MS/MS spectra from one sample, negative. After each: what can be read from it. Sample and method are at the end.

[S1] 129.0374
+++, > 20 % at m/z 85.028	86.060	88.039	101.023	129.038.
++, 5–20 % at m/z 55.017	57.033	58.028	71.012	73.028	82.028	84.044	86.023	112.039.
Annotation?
Ion C5H6NO3-, likely [M-H]- of C5H7NO3; structure open. What was isolated is the M+1 isotope of that ion. (p = 0.82) The spectrum may be mixed. Retention time: 2.2 min. Energy setting: 30.

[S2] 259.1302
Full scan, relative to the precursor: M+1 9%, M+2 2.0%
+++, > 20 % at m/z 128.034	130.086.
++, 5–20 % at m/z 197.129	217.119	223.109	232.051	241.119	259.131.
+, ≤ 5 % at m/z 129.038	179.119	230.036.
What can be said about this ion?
Ion formula C11H19N2O5-; adduct and structure open. Likely class: Carboxylic acids and derivatives. A better scan would help confirm this. (p = 0.97). Retention time: 2.1 min. Energy setting: 30.
Peak formulas, by exact mass: 128.034 C5H6NO3-; 130.086 C6H12NO2-; 197.129 C10H17N2O2- (CH2O3 lost); 217.119 C9H17N2O4- (C2H2O lost); 223.109 C11H15N2O3- (2 H2O lost); 241.119 C11H17N2O4- (H2O lost)

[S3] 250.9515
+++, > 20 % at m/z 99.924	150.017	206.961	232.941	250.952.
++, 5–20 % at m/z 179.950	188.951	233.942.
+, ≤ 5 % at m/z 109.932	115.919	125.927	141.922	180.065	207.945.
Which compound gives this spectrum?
Reads as inorganic or metal-containing ion. (p = 0.80). Retention time: 2.1 min. Energy setting: 30.

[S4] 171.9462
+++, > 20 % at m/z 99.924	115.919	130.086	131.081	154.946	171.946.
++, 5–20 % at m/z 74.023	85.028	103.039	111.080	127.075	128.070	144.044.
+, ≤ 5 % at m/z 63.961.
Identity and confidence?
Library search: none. No confident formula. The spectrum may be mixed. Retention time: 2.2 min. Energy setting: 30.

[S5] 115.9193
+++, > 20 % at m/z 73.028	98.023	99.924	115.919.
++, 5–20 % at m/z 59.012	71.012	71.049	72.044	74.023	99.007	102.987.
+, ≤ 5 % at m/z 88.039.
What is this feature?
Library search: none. No confident formula. The spectrum may be mixed. Retention time: 2.1 min. Energy setting: 30.

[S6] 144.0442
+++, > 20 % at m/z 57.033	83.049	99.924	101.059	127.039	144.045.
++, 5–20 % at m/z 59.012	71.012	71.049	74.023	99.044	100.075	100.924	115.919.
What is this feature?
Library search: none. No confident formula. The spectrum may be mixed. Retention time: 2.2 min. Energy setting: 30.

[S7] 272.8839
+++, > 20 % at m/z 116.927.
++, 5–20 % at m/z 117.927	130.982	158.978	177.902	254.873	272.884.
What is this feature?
Reads as inorganic or metal-containing ion. (p = 0.80). Retention time: 2.2 min. Energy setting: 30.

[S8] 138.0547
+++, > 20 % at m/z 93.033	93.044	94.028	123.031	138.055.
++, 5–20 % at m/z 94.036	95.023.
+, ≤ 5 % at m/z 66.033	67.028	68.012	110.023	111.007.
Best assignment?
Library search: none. Tentative formulas, best first: C7H8NO2- (score 0.86, explains 62%). The first would be C7H9NO2 as [M-H]-. Under C7H8NO2-: fragment formulas: 94.028 C5H4NO-, 93.033 C6H5O-. Mass differences fit CH3NO to 93.033. The spectrum may be mixed. Retention time: 2.2 min. Energy setting: 30.

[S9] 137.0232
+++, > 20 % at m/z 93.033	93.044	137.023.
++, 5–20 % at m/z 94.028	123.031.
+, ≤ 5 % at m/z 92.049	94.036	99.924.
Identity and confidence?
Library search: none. Tentative formulas, best first: C7H5O3- (score 0.78, explains 32%). The first would be C7H6O3 as [M-H]-. Mass differences fit CO2 to 93.033. The spectrum may be mixed. Retention time: 2.2 min. Energy setting: 30.

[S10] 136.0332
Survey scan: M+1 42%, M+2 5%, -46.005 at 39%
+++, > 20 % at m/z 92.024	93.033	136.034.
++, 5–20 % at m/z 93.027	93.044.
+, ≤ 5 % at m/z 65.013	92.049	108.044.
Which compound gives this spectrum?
Ion formula C5H3N4O-; adduct and structure open. Likely class: Imidazopyrimidines. What was isolated is the M+1 isotope of that ion. (p = 0.98). Retention time: 2.1 min. Energy setting: 30.

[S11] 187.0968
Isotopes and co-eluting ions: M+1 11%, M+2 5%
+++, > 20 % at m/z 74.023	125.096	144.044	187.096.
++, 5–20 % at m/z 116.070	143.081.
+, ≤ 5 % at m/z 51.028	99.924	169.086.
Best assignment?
Tentatively Azelaic acid, O=C(O)CCCCCCCC(=O)O or a related isomer (C9H16O4, [M-H]-). Likely class: Fatty Acyls. (p = 0.53). Retention time: 2.2 min. Energy setting: 30.
Peak formulas, by exact mass: 125.096 C8H13O- (CH2O3 lost); 169.086 C9H13O3- (H2O lost); 187.096 C9H15O4- precursor
Possible structures for C9H16O4 [M-H]- (probability): 0.30 Azelaic acid, O=C(O)CCCCCCCC(=O)O; 0.10 3,4-dimethylheptanedioic acid, CC(CCC(=O)O)C(C)CC(=O)O; 0.03 3,5-dimethylheptanedioic acid, CC(CC(=O)O)CC(C)CC(=O)O; 0.57 other

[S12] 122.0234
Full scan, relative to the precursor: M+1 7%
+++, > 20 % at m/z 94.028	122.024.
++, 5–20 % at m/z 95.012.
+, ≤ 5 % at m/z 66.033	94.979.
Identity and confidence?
Ion C6H4NO2-, likely [M-H]- of C6H5NO2; structure open. (p = 0.89). Retention time: 2.2 min. Energy setting: 30.
Peak formulas, by exact mass: 66.033 C4H4N- (C2O2 lost); 94.028 C5H4NO- (CO lost); 95.012 C5H3O2- (HCN lost); 122.024 C6H4NO2- precursor

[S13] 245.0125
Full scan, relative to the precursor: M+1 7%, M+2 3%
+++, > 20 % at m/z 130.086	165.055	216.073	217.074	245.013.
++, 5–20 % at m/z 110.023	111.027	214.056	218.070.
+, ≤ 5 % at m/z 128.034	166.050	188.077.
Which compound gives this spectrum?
Ion formula C9H9O6S-; adduct and structure open. A better scan would help confirm this. Much of the strong signal is not assigned to this ion. Retention time: 2.1 min. Energy setting: 30.

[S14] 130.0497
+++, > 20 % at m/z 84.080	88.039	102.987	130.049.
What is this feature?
Tentative composition C5H8NO3-. The spectrum may be mixed. Retention time: 2.1 min. Energy setting: 30.

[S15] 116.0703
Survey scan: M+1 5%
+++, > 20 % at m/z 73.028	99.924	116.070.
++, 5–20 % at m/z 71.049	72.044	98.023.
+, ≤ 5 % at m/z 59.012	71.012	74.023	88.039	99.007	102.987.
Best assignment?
Tentatively VALINE, CC(C)C(N)C(=O)O or a related isomer (C5H11NO2, [M-H]-). (p = 0.51). Retention time: 2.2 min. Energy setting: 30.
Peak formulas, by exact mass: 59.012 C2H3O2- (C3H7N lost); 71.049 C4H7O- (CH3NO lost); 72.044 C3H6NO- (C2H4O lost); 73.028 C3H5O2- (C2H5N lost); 74.023 C2H4NO2- (C3H6 lost); 88.039 C3H6NO2- (C2H4 lost); 116.070 C5H10NO2- precursor
Possible structures for C5H11NO2 [M-H]- (probability): 0.26 VALINE, CC(C)C(N)C(=O)O; 0.03 Norvaline, CCCC(N)C(=O)O; 0.71 other

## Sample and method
Species: Mus musculus
Instrument: Thermo Q Exactive Orbitrap
Preparation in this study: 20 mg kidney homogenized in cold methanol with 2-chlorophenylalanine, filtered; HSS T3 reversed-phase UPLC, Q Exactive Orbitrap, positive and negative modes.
Treatment: unilateral ischemia-reperfusion (UIR)
Method: negative mode
Time: day 21 after surgery
Strain: C57BL/6
Material: kidney
Title: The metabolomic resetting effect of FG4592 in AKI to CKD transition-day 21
